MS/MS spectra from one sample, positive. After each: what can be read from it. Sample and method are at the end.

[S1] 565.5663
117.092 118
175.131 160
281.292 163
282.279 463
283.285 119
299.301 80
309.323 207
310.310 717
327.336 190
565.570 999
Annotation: Candidate ion formulas, none certain: C36H73N2O2+ (score 0.26, explains 40%). Retention 8.9 min.

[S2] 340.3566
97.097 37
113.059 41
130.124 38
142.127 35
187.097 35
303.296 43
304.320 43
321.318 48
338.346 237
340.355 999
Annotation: Ion formula probably C22H46NO+. A better scan would help confirm this. Retention 8.9 min.

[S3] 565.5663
117.093 111
281.293 122 C18H37N2+
282.280 711 C18H36NO+
283.283 133
299.306 186 C18H39N2O+
309.324 103 C20H41N2+
310.312 792 C20H40NO+
311.316 156
327.336 124 C20H43N2O+
565.565 999 C36H73N2O2+ (precursor)
Annotation: Likely N-[2-(hexadecanoylamino)ethyl]octadecanamide, CCCCCCCCCCCCCCCCCC(=O)NCCNC(=O)CCCCCCCCCCCCCCC or a close isomer (C36H72N2O2, [M+H]+). Retention 8.9 min.
Structure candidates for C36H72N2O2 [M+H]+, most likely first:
  N-[2-(hexadecanoylamino)ethyl]octadecanamide, CCCCCCCCCCCCCCCCCC(=O)NCCNC(=O)CCCCCCCCCCCCCCC: 0.71
  none of these: 0.29

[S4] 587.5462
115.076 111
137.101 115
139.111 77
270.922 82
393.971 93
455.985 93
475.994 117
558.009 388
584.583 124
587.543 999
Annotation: Small ions: 115.076 C6H11O2+. Retention 8.9 min.

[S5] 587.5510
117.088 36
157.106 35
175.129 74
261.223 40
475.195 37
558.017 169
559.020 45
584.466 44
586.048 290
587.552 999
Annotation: Ion formula probably C36H72N2NaO2+. Another ion of the same compound would help confirm this. Retention 8.9 min.

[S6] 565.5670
117.091 47 C6H13O2+
281.295 132 C18H37N2+
282.280 848 C18H36NO+
283.283 144
299.304 141 C18H39N2O+
309.327 103 C20H41N2+
310.311 697 C20H40NO+
311.314 178
327.337 129 C20H43N2O+
565.567 999 C36H73N2O2+ (precursor)
Annotation: Likely N-[2-(hexadecanoylamino)ethyl]octadecanamide, CCCCCCCCCCCCCCCCCC(=O)NCCNC(=O)CCCCCCCCCCCCCCC or a close isomer (C36H72N2O2, [M+H]+). Class: Fatty Acyls. Retention 9.0 min.
Structure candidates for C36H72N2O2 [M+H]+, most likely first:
  N-[2-(hexadecanoylamino)ethyl]octadecanamide, CCCCCCCCCCCCCCCCCC(=O)NCCNC(=O)CCCCCCCCCCCCCCC: 0.73
  none of these: 0.27

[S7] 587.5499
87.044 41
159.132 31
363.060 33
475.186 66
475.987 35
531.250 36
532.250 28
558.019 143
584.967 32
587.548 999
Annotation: The ion is C36H72N2NaO2+. Another ion of the same compound would help confirm this. Retention 9.0 min.

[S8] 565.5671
117.092 58
281.296 124 C18H37N2+
282.280 759 C18H36NO+
283.282 139
299.304 156 C18H39N2O+
309.327 118 C20H41N2+
310.311 814 C20H40NO+
311.315 175
327.337 147 C20H43N2O+
565.567 999 C36H73N2O2+ (precursor)
Annotation: Likely N-[2-(hexadecanoylamino)ethyl]octadecanamide, CCCCCCCCCCCCCCCCCC(=O)NCCNC(=O)CCCCCCCCCCCCCCC or a close isomer (C36H72N2O2, [M+H]+). Retention 9.0 min.
Structure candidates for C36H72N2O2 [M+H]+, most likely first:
  N-[2-(hexadecanoylamino)ethyl]octadecanamide, CCCCCCCCCCCCCCCCCC(=O)NCCNC(=O)CCCCCCCCCCCCCCC: 0.73
  none of these: 0.27

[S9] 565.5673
281.295 131 C18H37N2+
282.280 761 C18H36NO+
283.283 131
299.305 133 C18H39N2O+
300.309 54
309.326 140 C20H41N2+
310.312 759 C20H40NO+
311.314 141
327.338 154 C20H43N2O+
565.567 999 C36H73N2O2+ (precursor)
Annotation: Likely N-[2-(hexadecanoylamino)ethyl]octadecanamide, CCCCCCCCCCCCCCCCCC(=O)NCCNC(=O)CCCCCCCCCCCCCCC or a close isomer (C36H72N2O2, [M+H]+). Class: Fatty Acyls. Retention 9.0 min.
Structure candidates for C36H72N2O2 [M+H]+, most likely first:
  N-[2-(hexadecanoylamino)ethyl]octadecanamide, CCCCCCCCCCCCCCCCCC(=O)NCCNC(=O)CCCCCCCCCCCCCCC: 0.73
  none of these: 0.27

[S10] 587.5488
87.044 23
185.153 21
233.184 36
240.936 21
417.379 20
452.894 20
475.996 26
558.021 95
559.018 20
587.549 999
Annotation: Ion formula probably C36H72N2NaO2+. Another ion of the same compound would help confirm this. Retention 9.0 min.

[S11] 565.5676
281.295 124 C18H37N2+
282.279 763 C18H36NO+
283.283 152
299.305 158 C18H39N2O+
309.326 130 C20H41N2+
310.311 751 C20H40NO+
311.315 158
327.337 142 C20H43N2O+
328.340 40
565.566 999 C36H73N2O2+ (precursor)
Annotation: Likely N-[2-(hexadecanoylamino)ethyl]octadecanamide, CCCCCCCCCCCCCCCCCC(=O)NCCNC(=O)CCCCCCCCCCCCCCC or a close isomer (C36H72N2O2, [M+H]+). Class: Fatty Acyls. Retention 9.0 min.
Structure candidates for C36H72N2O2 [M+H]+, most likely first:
  N-[2-(hexadecanoylamino)ethyl]octadecanamide, CCCCCCCCCCCCCCCCCC(=O)NCCNC(=O)CCCCCCCCCCCCCCC: 0.73
  none of these: 0.27

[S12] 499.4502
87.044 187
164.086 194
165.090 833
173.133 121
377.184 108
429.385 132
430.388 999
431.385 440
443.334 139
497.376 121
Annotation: Precursor loses C5H8 to 431.385. Small ions: 87.044 C4H7O2+. Retention 9.0 min.

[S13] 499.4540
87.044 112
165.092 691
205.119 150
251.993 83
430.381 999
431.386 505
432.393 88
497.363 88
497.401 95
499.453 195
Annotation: Small ions: 87.044 C4H7O2+. Retention 9.0 min.

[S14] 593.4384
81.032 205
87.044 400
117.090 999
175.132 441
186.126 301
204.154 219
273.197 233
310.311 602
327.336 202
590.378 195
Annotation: Small ions: 87.044 C4H7O2+. Retention 9.1 min.

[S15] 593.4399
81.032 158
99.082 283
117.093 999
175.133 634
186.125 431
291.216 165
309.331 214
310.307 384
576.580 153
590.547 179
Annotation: Unassigned. Retention 9.1 min.

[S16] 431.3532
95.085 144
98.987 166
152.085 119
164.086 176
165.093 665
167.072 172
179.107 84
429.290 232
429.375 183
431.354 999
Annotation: Ion formula probably C28H47O3+. A better scan would help confirm this. Retention 9.2 min.

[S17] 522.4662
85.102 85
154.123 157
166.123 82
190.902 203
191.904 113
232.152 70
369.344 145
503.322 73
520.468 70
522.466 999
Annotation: Small ions: 166.123 C10H16NO+, 154.123 C9H16NO+. Retention 9.2 min.

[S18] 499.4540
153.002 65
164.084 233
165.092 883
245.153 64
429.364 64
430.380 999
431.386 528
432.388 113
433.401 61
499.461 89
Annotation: Small ions: 165.092 C10H13O2+. Candidate ion formulas, none certain: C34H59O2+ (score 0.28, explains 50%). Retention 9.3 min.

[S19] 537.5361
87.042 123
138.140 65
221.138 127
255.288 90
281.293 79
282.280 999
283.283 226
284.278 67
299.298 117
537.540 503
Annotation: Candidate ion formulas, none certain: C34H69N2O2+ (score 0.16, explains 32%). Retention 9.4 min.

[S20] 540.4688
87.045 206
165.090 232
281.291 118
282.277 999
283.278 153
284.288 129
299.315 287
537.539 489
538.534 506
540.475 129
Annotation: Small ions: 87.045 C4H7O2+. Retention 9.4 min.

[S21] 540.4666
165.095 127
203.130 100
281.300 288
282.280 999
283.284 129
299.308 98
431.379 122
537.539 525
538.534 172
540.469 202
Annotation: No annotation. Retention 9.4 min.

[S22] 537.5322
87.043 136
187.147 131 C14H19+
225.042 115
281.291 195
282.278 999 C18H36NO+
283.282 271
299.305 301 C18H39N2O+
373.103 98
535.320 112
537.537 903 C34H69N2O2+ (precursor)
Annotation: Ion C34H69N2O2+, likely [M+H]+ of C34H68N2O2; structure open. A better scan would help confirm this. Retention 9.4 min.
Structure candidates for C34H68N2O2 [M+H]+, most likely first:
  N-[2-(hexadecanoylamino)ethyl]hexadecanamide, CCCCCCCCCCCCCCCC(=O)NCCNC(=O)CCCCCCCCCCCCCCC: 0.27
  2-hexyl-N-[2-(2-hexyldecanoylamino)ethyl]decanamide, CCCCCCCCC(CCCCCC)C(=O)NCCNC(=O)C(CCCCCC)CCCCCCCC: 0.04
  none of these: 0.69

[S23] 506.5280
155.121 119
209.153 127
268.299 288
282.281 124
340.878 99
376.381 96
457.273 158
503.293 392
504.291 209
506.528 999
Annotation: Ion formula probably C34H68NO+. A better scan would help confirm this. Retention 9.5 min.

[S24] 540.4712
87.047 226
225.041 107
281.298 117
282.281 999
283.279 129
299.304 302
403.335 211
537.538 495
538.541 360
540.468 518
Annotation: No confident match or formula. Retention 9.5 min.

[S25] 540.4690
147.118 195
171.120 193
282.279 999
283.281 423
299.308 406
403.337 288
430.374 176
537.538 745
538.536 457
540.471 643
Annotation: No confident match or formula. Retention 9.5 min.

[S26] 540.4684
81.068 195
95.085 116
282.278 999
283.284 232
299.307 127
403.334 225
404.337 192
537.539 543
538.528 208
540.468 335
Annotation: Small ions: 95.085 C7H11+. Retention 9.6 min.

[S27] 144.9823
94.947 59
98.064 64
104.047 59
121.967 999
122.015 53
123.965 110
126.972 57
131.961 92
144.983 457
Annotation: Reads as inorganic or metal-containing ion. Retention 9.6 min.

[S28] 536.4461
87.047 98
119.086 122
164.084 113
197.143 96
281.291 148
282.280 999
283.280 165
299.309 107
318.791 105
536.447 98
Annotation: Small ions: 119.086 C9H11+. Retention 9.6 min.

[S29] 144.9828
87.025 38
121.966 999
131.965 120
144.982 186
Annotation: Ion formula probably C5H2N2NaS+. Much of the strong signal is not assigned to this ion. Retention 9.6 min.

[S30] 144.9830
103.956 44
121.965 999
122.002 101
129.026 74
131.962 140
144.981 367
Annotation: Ion formula probably C5H2N2NaS+. Much of the strong signal is not assigned to this ion. Retention 9.6 min.

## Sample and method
Mass spectrometer: maXis
Study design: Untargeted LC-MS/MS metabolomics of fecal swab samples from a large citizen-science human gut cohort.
Run type: blank
Dataset: AmericanGut3K dataset
